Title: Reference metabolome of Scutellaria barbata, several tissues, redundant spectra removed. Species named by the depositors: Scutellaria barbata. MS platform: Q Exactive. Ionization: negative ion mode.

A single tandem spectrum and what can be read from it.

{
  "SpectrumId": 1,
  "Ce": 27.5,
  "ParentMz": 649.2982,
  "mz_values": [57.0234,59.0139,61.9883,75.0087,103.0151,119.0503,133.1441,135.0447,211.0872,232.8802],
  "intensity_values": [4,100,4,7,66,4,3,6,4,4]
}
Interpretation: By mass alone: 75.0087 C2H3O3-, 59.0139 C2H3O2-.
